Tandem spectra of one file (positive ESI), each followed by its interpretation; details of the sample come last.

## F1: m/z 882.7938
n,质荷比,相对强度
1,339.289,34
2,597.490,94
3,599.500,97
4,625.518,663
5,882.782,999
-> Likely formula C57H100O5 ([M+NH4]+, ion C57H104NO5+). Class: Glycerolipids. Eluted at 642 s.
Peak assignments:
339.289 C21H39O3+
597.490 C39H65O4+
599.500 C39H67O4+
625.518 C41H69O4+
882.782 precursor

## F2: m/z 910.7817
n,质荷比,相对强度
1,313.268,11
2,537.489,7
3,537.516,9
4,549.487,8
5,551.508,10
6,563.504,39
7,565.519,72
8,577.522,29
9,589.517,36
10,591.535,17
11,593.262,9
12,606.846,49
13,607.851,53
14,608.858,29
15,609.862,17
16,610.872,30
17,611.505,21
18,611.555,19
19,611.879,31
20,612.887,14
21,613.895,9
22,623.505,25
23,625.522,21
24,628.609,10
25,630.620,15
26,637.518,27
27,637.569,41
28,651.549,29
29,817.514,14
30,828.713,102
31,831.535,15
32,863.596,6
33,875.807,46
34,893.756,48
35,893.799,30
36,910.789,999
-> Ion formula probably C58H104NO6+. Eluted at 617 s.

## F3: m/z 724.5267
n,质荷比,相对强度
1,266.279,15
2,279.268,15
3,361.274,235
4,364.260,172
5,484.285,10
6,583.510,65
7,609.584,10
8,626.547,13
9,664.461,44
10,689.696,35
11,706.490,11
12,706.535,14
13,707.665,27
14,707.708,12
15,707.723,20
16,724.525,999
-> Likely the lipid PE O-36:5 (C41H74NO7P, [M+H]+). This scan alone may not settle the call. Eluted at 620 s.
Peak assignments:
279.268 C19H35O+
361.274 C23H37O3+
364.260 C18H39NO4P+
583.510 C39H67O3+
724.525 precursor

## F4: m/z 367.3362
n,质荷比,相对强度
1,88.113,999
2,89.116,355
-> Ion formula probably C27H43+. Possibly formed in the source. Much of the strong signal is not assigned to this ion. Eluted at 583 s.

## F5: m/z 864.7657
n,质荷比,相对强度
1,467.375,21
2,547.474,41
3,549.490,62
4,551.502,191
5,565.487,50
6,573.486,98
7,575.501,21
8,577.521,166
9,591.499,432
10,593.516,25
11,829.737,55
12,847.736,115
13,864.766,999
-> Ion formula probably C53H102NO7+. Eluted at 578 s.
Peak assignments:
547.474 C35H63O4+
551.502 C35H67O4+
575.501 C37H67O4+
577.521 C37H69O4+
591.499 C37H67O5+
593.516 C37H69O5+
847.736 C53H99O7+ (NH3 lost)
864.766 precursor

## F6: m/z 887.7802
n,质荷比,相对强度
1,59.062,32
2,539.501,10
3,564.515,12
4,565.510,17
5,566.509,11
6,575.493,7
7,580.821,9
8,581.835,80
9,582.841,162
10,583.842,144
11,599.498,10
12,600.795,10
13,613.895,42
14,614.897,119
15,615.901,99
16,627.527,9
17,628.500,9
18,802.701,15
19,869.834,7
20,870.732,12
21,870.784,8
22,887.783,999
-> The ion is C55H103N2O6+. This ion alone may not settle the call. Eluted at 611 s.

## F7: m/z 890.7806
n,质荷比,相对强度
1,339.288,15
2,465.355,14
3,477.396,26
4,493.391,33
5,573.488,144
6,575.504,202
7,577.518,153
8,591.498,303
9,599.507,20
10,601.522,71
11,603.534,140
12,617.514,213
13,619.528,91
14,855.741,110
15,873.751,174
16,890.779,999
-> Ion formula probably C55H104NO7+. Eluted at 578 s.
Peak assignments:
339.288 C21H39O3+
465.355 C28H49O5+
493.391 C30H53O5+
573.488 C37H65O4+
575.504 C37H67O4+
577.518 C37H69O4+
591.498 C37H67O5+
601.522 C39H69O4+
603.534 C39H71O4+
617.514 C39H69O5+
619.528 C39H71O5+
855.741 C55H99O6+ (H2O + NH3 lost)
873.751 C55H101O7+ (NH3 lost)
890.779 precursor

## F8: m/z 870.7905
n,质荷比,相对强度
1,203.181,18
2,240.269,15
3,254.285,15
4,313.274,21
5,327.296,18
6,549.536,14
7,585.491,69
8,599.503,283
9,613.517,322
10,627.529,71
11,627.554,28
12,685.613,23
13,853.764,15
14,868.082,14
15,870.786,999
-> Likely formula C56H100O5 ([M+NH4]+, ion C56H104NO5+). This scan alone may not settle the call. Eluted at 644 s.
Peak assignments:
240.269 C16H34N+
254.285 C17H36N+
313.274 C19H37O3+
549.536 C40H69+
599.503 C39H67O4+
613.517 C40H69O4+
685.613 C45H81O4+
853.764 C56H101O5+ (NH3 lost)
870.786 precursor

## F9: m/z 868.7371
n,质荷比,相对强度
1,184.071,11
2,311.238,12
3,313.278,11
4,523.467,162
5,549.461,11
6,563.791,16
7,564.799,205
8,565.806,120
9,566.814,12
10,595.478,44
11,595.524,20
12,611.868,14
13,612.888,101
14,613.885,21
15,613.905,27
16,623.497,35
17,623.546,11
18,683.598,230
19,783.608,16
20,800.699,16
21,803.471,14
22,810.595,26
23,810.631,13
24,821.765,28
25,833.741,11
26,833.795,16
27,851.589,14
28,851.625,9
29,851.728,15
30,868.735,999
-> The ion is C53H99NNaO6+. This ion alone may not settle the call. Eluted at 604 s.

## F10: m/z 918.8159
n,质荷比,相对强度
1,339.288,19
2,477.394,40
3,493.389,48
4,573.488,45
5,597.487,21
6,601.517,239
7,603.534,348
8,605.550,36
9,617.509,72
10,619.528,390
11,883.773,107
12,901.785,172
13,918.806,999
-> Ion formula probably C57H108NO7+. Eluted at 591 s.
Peak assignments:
339.288 C21H39O3+
477.394 C30H53O4+
493.389 C30H53O5+
573.488 C37H65O4+
601.517 C39H69O4+
603.534 C39H71O4+
605.550 C39H73O4+
617.509 C39H69O5+
619.528 C39H71O5+
883.773 C57H103O6+ (H2O + NH3 lost)
901.785 C57H105O7+ (NH3 lost)
918.806 precursor

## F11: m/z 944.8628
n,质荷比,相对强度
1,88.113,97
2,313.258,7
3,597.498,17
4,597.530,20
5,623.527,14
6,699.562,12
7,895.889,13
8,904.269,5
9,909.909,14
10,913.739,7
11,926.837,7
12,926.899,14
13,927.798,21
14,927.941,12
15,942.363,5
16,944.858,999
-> Ion formula probably C60H114NO6+. Eluted at 622 s.
Peak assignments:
623.527 C38H71O6+
944.858 precursor

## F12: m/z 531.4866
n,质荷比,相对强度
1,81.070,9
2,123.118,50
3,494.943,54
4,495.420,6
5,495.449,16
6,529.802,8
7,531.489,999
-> Small ions: 123.118 C9H15+, 81.070 C6H9+. Eluted at 577 s.

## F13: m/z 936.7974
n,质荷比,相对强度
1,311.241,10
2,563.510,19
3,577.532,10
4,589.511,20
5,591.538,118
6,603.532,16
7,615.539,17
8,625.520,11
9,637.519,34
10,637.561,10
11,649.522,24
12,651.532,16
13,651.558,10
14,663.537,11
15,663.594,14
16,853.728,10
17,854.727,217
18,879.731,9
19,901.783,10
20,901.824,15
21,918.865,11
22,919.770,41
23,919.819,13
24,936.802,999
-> The ion is C60H106NO6+. Class: Glycerolipids. This scan alone may not settle the call. Eluted at 619 s.
Peak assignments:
577.532 C41H69O+
591.538 C41H69NO+•
603.532 C39H71O4+
625.520 C41H69O4+
637.519 C42H69O4+
651.532 C43H71O4+
663.537 C44H71O4+
663.594 C42H79O5+
853.728 C55H97O6+ (C5H9N lost)
854.727 C54H96NO6+ (C6H10 lost)
919.770 C60H103O6+ (NH3 lost)
936.802 precursor

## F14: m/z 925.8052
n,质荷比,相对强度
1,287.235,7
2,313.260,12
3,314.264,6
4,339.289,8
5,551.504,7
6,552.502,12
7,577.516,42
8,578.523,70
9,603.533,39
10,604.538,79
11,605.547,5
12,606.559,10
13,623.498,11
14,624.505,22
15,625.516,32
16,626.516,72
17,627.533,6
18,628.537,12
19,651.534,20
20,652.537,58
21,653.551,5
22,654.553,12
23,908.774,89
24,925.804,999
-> The ion is C59H106NO6+. Class: Glycerolipids. The selected precursor is its M+1 isotope peak. Eluted at 624 s.

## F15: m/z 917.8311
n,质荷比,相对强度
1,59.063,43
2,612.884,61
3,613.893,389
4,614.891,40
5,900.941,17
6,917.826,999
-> Ion formula probably C57H109N2O6+. This ion alone may not settle the call. Eluted at 636 s.

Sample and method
Species: Mus musculus
Material: macrophages
Method: QTOF positive mode
Genotype: wild type
Title: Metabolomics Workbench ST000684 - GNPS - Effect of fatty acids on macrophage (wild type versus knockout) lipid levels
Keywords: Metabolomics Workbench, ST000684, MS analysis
